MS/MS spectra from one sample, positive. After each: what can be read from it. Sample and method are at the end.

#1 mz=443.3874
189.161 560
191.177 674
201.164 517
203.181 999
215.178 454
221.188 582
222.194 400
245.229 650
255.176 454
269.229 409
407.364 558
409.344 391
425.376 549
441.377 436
The ion is C30H51O2+. Some main peaks are unassigned, so the spectrum may be mixed. Retention time: 9.1 min.

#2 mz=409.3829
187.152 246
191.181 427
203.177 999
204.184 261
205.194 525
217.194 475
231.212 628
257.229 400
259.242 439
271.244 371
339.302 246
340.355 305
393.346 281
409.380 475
Best ion formula, uncertain: C30H49+. This scan alone may not settle the call. Some main peaks are unassigned, so the spectrum may be mixed. Retention time: 10.7 min.

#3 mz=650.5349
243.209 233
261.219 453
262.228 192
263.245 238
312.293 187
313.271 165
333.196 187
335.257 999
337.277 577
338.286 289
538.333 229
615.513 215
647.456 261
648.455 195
The ion is C39H72NO6+. This scan alone may not settle the call. Retention time: 9.9 min.

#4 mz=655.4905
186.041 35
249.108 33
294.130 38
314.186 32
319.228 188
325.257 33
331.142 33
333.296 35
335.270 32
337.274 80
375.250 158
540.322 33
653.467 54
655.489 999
Best ion formula, uncertain: C39H68NaO6+. Retention time: 9.9 min.

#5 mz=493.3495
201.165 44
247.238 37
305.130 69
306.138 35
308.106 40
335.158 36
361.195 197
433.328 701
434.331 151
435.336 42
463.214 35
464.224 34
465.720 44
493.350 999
Best ion formula, uncertain: C27H50NaO6+. Retention time: 9.3 min.
Assigned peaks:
201.165 C15H21+
433.328 C25H46NaO4+
493.350 C27H50NaO6+ (precursor)

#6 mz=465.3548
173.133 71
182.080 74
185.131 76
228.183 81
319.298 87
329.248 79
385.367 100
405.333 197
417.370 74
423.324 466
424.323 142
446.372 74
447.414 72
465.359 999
Mass differences fit C2H4O2 to 405.333, C6H10O4 to 319.298. Retention time: 9.4 min.

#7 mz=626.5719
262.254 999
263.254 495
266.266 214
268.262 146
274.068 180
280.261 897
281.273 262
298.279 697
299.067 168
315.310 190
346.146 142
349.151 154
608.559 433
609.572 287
Likely the lipid Cer 38:1;O4 (C38H75NO5, [M+H]+). Some main peaks are unassigned, so the spectrum may be mixed. Retention time: 11.0 min.

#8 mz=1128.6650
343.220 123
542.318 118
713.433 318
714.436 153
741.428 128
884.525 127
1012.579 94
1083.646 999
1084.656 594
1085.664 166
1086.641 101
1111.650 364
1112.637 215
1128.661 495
[M+NH4]+ of C54H90N6O18; a weak lead is CC1OC(=O)C(C(C)C)NC(=O)C(C(C)C)NC(=O)C(C(C)C)OC(=O)C(C)OC(=O)C(C(C)C)NC(=O)C(C(C)C)OC(=O)C(C(C)C)NC(=O)C(C)OC(=O)C(C(C)C)NC(=O)C(C(C)C)OC(=O)C(C(C)C)NC1=O or something close to it. Retention time: 10.0 min.
Assigned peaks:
343.220 C12H31N4O7+
884.525 C43H74N5O14+
1083.646 C53H91N6O17+
1084.656 C53H92N6O17+•
1086.641 C53H92N5O18+
1112.637 C53H90N7O18+
1128.661 C54H94N7O18+ (precursor)
Chance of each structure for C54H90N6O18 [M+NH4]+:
valinomycin, CC1OC(=O)C(C(C)C)N=C(O)C(C(C)C)OC(=O)C(C(C)C)N=C(O)C(C)OC(=O)C(C(C)C)N=C(O)C(C(C)C)OC(=O)C(C(C)C)N=C(O)C(C)OC(=O)C(C(C)C)N=C(O)C(C(C)C)OC(=O)C(C(C)C)N=C1O 0.30
CC1OC(=O)C(C(C)C)NC(=O)C(C(C)C)NC(=O)C(C(C)C)OC(=O)C(C)OC(=O)C(C(C)C)NC(=O)C(C(C)C)OC(=O)C(C(C)C)NC(=O)C(C)OC(=O)C(C(C)C)NC(=O)C(C(C)C)OC(=O)C(C(C)C)NC1=O 0.05
none of these 0.65

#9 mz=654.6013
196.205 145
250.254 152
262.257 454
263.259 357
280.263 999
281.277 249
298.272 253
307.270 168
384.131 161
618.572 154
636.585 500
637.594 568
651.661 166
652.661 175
Likely the lipid Cer 40:1;O4 (C40H79NO5, [M+H]+). Some main peaks are unassigned, so the spectrum may be mixed. Retention time: 11.8 min.

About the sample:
Sample origin: Trachymyrmex septentrionalis fungus garden
Mass spectrometer: maXis
Study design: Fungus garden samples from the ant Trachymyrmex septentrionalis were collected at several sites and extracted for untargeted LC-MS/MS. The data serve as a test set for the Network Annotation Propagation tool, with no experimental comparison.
Run details: material: fungus garden; extract: dichloromethane/methanol; method: C18 reversed phase, ESI, maXis Q-TOF
Data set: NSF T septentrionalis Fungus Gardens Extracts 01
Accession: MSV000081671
